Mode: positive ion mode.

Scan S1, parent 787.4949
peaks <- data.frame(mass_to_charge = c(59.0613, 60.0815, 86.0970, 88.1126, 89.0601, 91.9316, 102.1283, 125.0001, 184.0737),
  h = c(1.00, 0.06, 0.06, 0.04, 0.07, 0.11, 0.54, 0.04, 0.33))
Fragments with one fitting formula: 102.1283 C6H16N+, 89.0601 C4H9O2+, 86.0970 C5H12N+, 60.0815 C3H10N+, 59.0613 C2H7N2+. It comes off at 5.6 min.

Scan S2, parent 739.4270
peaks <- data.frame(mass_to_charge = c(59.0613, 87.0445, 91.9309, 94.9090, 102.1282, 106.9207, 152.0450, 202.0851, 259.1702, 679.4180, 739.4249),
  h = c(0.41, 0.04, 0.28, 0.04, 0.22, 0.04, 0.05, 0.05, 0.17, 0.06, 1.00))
Best ion formula, uncertain: C37H64NaO13+. Another ion of the same compound would help confirm this. It comes off at 5.7 min.

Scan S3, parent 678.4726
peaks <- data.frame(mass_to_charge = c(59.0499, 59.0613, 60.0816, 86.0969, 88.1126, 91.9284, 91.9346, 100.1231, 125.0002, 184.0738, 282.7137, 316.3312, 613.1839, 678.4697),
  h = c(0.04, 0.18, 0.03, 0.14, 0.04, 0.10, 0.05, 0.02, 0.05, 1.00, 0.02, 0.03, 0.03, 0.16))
Ion C35H69NO9P+, likely [M]+ of C35H69NO9P; structure open. It comes off at 5.7 min.
Annotated peaks: 59.0499 = C3H7O+ | 86.0969 = C5H12N+ | 125.0002 = C2H6O4P+ | 678.4697 = C35H69NO9P+ (precursor)

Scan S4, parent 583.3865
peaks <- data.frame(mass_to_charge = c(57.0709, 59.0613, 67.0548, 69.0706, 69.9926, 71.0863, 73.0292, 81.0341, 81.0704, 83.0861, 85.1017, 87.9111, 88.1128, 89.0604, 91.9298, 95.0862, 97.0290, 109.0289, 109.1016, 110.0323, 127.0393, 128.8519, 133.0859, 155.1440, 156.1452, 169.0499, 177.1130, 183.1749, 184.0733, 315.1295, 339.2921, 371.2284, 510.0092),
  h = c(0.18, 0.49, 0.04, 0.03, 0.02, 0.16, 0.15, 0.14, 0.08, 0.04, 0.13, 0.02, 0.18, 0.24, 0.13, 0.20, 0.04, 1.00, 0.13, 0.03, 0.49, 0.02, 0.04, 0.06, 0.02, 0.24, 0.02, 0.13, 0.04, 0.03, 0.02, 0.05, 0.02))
Fragments with one fitting formula: 109.1016 C8H13+, 95.0862 C7H11+, 89.0604 C4H9O2+, 88.1128 C5H14N+, 85.1017 C6H13+, 81.0704 C6H9+, 73.0292 C3H5O2+, 71.0863 C5H11+, 59.0613 C2H7N2+, 57.0709 C4H9+. It comes off at 5.8 min.

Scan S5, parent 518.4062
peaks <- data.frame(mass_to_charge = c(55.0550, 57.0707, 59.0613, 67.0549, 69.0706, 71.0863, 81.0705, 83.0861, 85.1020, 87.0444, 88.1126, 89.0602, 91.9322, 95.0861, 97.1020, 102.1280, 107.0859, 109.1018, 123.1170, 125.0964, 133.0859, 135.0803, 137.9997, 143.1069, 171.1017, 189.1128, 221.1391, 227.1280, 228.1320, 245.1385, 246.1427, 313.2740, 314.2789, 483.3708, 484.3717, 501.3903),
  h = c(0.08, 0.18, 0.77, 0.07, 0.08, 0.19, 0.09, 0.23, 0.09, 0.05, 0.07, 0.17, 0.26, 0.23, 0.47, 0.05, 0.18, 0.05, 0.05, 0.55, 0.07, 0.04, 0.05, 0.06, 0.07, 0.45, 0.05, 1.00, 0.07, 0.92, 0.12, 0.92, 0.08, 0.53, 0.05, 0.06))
Best ion formula, uncertain: C28H56NO7+. It comes off at 5.8 min.
Annotated peaks: 55.0550 = C4H7+ | 57.0707 = C4H9+ | 67.0549 = C5H7+ | 69.0706 = C5H9+ | 71.0863 = C5H11+ | 81.0705 = C6H9+ | 83.0861 = C6H11+ | 85.1020 = C6H13+ | 87.0444 = C4H7O2+ | 95.0861 = C7H11+ | 97.1020 = C7H13+ | 107.0859 = C8H11+ | 109.1018 = C8H13+ | 123.1170 = C9H15+ | 125.0964 = C8H13O+ | 135.0803 = C9H11O+ | 143.1069 = C8H15O2+ | 171.1017 = C9H15O3+ | 189.1128 = C9H17O4+ | 227.1280 = C12H19O4+ | 245.1385 = C12H21O5+ | 313.2740 = C19H37O3+ | 483.3708 = C28H51O6+ (H2O + NH3 lost)

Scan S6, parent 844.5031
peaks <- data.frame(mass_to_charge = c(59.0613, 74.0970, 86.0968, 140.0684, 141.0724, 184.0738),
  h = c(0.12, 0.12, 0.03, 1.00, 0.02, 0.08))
Fragments with one fitting formula: 74.0970 C4H12N+, 59.0613 C2H7N2+. It comes off at 5.8 min.

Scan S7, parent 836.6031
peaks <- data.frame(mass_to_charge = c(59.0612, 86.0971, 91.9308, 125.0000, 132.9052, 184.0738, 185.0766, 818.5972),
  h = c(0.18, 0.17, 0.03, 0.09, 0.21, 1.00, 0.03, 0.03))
Fragments with one fitting formula: 86.0971 C5H12N+, 59.0612 C2H7N2+. It comes off at 5.8 min.

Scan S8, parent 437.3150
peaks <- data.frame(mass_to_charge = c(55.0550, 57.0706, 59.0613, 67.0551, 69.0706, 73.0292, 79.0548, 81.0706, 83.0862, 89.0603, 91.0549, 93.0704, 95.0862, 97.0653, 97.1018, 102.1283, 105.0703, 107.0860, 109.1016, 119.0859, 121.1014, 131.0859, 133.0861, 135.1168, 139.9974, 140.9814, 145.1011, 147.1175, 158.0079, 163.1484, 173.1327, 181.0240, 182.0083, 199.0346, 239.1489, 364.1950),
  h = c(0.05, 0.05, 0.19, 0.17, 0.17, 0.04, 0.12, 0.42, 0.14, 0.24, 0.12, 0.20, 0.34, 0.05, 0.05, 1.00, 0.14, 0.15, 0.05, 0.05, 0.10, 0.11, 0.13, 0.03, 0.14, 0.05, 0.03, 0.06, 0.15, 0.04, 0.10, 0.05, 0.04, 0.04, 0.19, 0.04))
Fragments with one fitting formula: 147.1175 C11H15+, 131.0859 C10H11+, 121.1014 C9H13+, 119.0859 C9H11+, 109.1016 C8H13+, 107.0860 C8H11+, 105.0703 C8H9+, 102.1283 C6H16N+, 95.0862 C7H11+, 93.0704 C7H9+, 91.0549 C7H7+, 89.0603 C4H9O2+, 83.0862 C6H11+, 81.0706 C6H9+, 79.0548 C6H7+, 69.0706 C5H9+, 67.0551 C5H7+, 59.0613 C2H7N2+, 57.0706 C4H9+, 55.0550 C4H7+. It comes off at 5.9 min.

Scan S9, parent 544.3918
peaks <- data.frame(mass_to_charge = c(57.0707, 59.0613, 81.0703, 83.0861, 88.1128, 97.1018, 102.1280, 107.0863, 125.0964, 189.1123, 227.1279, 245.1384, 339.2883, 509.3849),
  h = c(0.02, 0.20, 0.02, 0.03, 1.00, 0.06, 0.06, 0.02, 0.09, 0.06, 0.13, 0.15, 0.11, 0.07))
Fragments with one fitting formula: 102.1280 C6H16N+, 97.1018 C7H13+, 88.1128 C5H14N+, 59.0613 C2H7N2+. It comes off at 5.9 min.

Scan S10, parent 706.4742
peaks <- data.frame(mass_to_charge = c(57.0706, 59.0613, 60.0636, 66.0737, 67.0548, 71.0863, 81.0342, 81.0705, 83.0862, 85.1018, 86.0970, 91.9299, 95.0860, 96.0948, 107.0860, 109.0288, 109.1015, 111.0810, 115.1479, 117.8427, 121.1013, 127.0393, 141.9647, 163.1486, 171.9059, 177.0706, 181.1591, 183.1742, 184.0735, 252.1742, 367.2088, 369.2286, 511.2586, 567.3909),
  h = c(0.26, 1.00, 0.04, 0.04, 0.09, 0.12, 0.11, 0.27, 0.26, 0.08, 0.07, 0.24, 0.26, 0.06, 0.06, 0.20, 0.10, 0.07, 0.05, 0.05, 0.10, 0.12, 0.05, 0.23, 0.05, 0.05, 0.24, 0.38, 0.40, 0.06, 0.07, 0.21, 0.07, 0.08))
Fragments with one fitting formula: 163.1486 C12H19+, 115.1479 C8H19+, 109.1015 C8H13+, 107.0860 C8H11+, 95.0860 C7H11+, 86.0970 C5H12N+, 85.1018 C6H13+, 83.0862 C6H11+, 81.0705 C6H9+, 71.0863 C5H11+, 67.0548 C5H7+, 59.0613 C2H7N2+, 57.0706 C4H9+. It comes off at 5.9 min.

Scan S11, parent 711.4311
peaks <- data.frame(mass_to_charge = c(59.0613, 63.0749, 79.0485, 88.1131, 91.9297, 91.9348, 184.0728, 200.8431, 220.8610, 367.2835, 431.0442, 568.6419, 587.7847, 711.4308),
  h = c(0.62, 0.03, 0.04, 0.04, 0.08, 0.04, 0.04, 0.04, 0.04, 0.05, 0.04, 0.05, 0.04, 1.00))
Fragments with one fitting formula: 88.1131 C5H14N+, 59.0613 C2H7N2+. It comes off at 6.0 min.

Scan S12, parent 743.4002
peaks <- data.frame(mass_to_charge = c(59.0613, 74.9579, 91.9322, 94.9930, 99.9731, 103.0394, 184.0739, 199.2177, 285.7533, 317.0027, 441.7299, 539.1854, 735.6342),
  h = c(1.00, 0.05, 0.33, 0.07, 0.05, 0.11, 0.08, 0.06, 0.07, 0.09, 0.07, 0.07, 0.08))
Best ion formula, uncertain: C36H64KO13+. Another ion of the same compound would help confirm this. Much of the strong signal is not assigned to this ion. It comes off at 6.0 min.

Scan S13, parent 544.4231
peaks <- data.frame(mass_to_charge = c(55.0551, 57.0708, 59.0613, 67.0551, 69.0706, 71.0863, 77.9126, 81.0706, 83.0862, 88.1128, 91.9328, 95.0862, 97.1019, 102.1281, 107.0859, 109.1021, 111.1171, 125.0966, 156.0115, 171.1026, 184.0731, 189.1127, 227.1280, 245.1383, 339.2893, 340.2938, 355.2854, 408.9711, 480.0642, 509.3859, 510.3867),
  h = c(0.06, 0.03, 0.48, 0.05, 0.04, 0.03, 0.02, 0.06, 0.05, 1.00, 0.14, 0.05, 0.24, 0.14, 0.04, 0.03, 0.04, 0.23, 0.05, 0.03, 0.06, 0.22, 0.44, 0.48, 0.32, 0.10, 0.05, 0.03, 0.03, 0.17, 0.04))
Mass differences fit H2O + NH3 to 509.3859. Fragments with one fitting formula: 102.1281 C6H16N+, 97.1019 C7H13+, 95.0862 C7H11+, 88.1128 C5H14N+, 83.0862 C6H11+, 81.0706 C6H9+, 67.0551 C5H7+, 59.0613 C2H7N2+, 55.0551 C4H7+. It comes off at 6.0 min.

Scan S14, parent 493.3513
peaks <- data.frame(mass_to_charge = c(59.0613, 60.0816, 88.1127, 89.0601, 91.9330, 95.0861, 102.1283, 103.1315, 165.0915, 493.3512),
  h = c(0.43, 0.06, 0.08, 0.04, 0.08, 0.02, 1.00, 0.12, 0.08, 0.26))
Ion formula C27H50NaO6+; adduct and structure open. Much of the strong signal is not assigned to this ion. It comes off at 6.0 min.

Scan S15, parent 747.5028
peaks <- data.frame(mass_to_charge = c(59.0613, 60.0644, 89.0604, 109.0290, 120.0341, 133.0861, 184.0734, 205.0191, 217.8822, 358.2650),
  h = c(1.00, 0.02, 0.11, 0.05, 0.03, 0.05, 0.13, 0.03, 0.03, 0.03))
Fragments with one fitting formula: 89.0604 C4H9O2+, 59.0613 C2H7N2+. It comes off at 6.0 min.

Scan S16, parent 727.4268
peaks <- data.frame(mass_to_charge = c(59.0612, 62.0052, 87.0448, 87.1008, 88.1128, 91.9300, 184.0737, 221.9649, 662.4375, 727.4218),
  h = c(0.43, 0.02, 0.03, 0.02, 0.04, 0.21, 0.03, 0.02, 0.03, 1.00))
Ion formula C36H64NaO13+; adduct and structure open. Another ion of the same compound would help confirm this. It comes off at 6.0 min.

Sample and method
Mass spectrometer: Q-Exactive
Preparation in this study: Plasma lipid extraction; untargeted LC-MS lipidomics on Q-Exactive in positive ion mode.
Run type: pooled QC
Study: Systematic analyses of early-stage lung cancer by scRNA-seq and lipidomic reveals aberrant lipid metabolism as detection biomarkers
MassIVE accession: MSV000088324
